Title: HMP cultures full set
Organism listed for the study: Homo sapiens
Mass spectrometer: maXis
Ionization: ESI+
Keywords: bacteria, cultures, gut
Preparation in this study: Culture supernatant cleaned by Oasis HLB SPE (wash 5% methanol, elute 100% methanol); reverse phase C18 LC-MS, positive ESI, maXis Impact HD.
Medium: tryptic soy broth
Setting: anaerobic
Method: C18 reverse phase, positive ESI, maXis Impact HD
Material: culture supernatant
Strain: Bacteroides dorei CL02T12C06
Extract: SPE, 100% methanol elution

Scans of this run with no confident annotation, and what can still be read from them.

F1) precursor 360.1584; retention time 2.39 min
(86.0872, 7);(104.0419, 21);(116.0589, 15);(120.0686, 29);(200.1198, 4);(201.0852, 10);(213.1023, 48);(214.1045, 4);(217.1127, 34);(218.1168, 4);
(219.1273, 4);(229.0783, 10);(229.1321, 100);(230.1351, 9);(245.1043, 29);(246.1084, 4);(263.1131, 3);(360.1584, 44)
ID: Formula candidates: C15H26N3O5S+ 0.48.

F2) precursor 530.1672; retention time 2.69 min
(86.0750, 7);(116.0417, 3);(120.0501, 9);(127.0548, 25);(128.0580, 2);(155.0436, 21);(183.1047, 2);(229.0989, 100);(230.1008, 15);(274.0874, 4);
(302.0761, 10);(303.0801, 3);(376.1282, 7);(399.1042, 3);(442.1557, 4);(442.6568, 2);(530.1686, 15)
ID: By mass alone: 127.0548 C10H7+.

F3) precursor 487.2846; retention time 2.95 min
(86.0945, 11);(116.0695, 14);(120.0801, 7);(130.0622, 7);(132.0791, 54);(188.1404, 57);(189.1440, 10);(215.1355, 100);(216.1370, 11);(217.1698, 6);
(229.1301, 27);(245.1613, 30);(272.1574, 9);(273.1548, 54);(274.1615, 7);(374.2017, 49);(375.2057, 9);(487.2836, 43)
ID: By mass alone: 116.0695 C5H10NO2+.

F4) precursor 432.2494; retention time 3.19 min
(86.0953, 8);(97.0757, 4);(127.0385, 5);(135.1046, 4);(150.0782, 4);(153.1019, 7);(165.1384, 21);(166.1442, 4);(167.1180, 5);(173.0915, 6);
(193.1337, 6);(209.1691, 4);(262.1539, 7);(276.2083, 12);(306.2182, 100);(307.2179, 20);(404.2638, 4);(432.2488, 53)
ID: By mass alone: 165.1384 C10H17N2+, 86.0953 C5H12N+.

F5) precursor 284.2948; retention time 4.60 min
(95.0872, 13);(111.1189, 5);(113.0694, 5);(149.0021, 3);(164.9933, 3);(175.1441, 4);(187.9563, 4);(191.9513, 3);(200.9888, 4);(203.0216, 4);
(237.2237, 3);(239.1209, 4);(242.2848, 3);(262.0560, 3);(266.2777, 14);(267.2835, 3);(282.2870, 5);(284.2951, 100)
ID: Tentative composition C18H38NO+.

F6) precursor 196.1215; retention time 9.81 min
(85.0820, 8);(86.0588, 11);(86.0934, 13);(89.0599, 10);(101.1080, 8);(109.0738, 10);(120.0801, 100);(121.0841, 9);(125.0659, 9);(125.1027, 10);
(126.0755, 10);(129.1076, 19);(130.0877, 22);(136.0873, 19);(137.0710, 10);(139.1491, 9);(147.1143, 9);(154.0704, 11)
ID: By mass alone: 101.1080 C5H13N2+.
